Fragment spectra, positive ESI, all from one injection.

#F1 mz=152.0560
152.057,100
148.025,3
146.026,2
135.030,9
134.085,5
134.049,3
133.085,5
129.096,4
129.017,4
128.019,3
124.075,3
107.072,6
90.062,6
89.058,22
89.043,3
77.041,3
Formula: undetermined. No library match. It comes off at 0.5 min.

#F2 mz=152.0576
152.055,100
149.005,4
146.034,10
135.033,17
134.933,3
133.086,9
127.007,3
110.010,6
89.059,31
Losses from the precursor: C3H6 to 110.010. Small ions: 89.059 C4H9O2+. Formula: undetermined. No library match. It comes off at 0.5 min.

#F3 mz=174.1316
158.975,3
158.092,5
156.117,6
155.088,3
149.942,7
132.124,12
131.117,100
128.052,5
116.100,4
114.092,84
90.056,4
Formula: undetermined. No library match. It comes off at 0.6 min.

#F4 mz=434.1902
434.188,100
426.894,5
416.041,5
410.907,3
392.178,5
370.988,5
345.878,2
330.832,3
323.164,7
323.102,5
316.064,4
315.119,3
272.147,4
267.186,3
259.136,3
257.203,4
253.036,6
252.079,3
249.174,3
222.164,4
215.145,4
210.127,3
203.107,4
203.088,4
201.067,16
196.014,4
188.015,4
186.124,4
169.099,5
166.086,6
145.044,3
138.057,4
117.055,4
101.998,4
Losses from the precursor: C2H2O to 392.178. Small ions: 166.086 C9H12NO2+. Formula: undetermined. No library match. It comes off at 0.7 min.

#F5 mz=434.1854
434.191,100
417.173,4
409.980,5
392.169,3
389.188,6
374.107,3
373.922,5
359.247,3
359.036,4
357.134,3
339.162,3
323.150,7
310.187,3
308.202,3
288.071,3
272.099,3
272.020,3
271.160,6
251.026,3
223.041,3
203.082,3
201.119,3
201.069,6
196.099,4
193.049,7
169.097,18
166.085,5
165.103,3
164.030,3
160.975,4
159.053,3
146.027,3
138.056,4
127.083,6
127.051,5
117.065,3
Small ions: 169.097 C8H13N2O2+, 117.065 C4H9N2O2+. Formula: undetermined. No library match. It comes off at 0.7 min.

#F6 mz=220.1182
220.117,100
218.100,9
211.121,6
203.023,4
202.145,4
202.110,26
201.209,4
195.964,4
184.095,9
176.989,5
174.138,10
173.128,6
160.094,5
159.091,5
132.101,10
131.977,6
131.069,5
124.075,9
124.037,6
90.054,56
[M+H]+ of C9H17NO5; a weak lead is pantothenic acid, CC(C)(CO)C(O)C(=O)NCCC(=O)O or something close to it. It comes off at 0.8 min.
Annotated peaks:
220.117: C9H18NO5+ (precursor)
184.095: C9H14NO3+ (loss of 2 H2O)
132.101: C6H14NO2+ (loss of C3H4O3)
124.075: C7H10NO+ (loss of C2H8O4)
90.054: C3H8NO2+ (loss of C6H10O3)
Chance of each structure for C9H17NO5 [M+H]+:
0.33 pantothenic acid, CC(C)(CO)C(O)C(=O)NCCC(=O)O
0.67 not listed

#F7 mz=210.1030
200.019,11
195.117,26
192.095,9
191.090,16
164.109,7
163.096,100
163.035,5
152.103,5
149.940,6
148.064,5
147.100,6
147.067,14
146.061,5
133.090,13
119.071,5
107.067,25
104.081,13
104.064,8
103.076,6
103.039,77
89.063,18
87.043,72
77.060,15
Formula: undetermined. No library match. It comes off at 1.0 min.

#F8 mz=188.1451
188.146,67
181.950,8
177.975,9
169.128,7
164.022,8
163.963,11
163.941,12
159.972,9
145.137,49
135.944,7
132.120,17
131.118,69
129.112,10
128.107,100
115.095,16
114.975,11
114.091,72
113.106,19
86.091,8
Formula: undetermined. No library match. It comes off at 1.3 min.

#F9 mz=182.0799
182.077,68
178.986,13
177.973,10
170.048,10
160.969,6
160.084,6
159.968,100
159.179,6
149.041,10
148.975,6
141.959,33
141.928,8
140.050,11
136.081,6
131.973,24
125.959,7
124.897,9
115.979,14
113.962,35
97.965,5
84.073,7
Likely inorganic or metal-containing ion. It comes off at 1.5 min.

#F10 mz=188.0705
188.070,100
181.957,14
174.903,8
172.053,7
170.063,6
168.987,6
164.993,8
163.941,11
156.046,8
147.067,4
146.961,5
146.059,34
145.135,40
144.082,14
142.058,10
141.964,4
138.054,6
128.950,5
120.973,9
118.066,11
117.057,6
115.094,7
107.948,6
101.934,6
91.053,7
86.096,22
Best ion formula, uncertain: C11H10NO2+. It comes off at 1.5 min.

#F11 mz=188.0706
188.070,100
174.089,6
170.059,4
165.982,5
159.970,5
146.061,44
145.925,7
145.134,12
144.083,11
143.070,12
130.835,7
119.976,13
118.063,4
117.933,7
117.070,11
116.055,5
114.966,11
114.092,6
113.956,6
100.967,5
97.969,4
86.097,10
The ion is C11H10NO2+. It comes off at 1.5 min.

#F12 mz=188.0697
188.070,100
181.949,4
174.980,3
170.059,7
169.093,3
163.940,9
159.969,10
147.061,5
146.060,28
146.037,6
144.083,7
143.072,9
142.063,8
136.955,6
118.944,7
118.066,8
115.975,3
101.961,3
Losses from the precursor: H2O to 170.059, C2H2O to 146.060, CH2O2 to 142.063. Formula: undetermined. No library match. It comes off at 1.7 min.

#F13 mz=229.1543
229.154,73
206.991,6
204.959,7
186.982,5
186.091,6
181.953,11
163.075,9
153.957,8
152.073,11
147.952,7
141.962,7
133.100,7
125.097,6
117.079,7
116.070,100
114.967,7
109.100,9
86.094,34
C11H21N2O3+; most likely C11H20N2O3 as [M+H]+. No structure assigned. Class: Carboxylic acids and derivatives. This scan alone may not settle the call. It comes off at 1.7 min.
Annotated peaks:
229.154: C11H21N2O3+ (precursor)
133.100: C10H13+ (loss of CH8N2O3)
116.070: C5H10NO2+ (loss of C6H11NO)
Chance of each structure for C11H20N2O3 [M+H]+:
0.09 H-Ile-Pro-OH, CCC(C)C(N)C(=O)N1CCCC1C(=O)O
0.07 Leucylproline, CC(C)CC(N)C(=O)N1CCCC1C(=O)O
0.84 not listed

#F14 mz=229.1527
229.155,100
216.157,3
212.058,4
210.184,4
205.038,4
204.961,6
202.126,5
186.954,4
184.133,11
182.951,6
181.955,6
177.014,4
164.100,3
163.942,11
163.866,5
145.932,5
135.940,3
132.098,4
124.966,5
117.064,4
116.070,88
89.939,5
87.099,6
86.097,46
Small ions: 116.070 C5H10NO2+, 86.097 C5H12N+. Formula: undetermined. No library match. It comes off at 1.7 min.

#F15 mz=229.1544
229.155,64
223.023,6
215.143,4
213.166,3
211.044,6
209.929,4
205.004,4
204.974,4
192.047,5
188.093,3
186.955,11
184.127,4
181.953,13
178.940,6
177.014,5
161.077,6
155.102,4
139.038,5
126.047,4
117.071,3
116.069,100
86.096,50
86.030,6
C11H21N2O3+; most likely C11H20N2O3 as [M+H]+. No structure assigned. Class: Carboxylic acids and derivatives. This scan alone may not settle the call. It comes off at 1.8 min.
Annotated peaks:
229.155: C11H21N2O3+ (precursor)
116.069: C5H10NO2+ (loss of C6H11NO)
86.096: C5H12N+ (loss of C6H9NO3)
Chance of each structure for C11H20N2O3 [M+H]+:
0.06 H-Ile-Pro-OH, CCC(C)C(N)C(=O)N1CCCC1C(=O)O
0.05 Leucylproline, CC(C)CC(N)C(=O)N1CCCC1C(=O)O
0.89 not listed

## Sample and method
Sample origin: Homo sapiens
MS platform: maXis impact HD
Run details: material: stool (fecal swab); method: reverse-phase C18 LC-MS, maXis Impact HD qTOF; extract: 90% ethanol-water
Study: American Gut Phase 1 - Metabolomics
Repository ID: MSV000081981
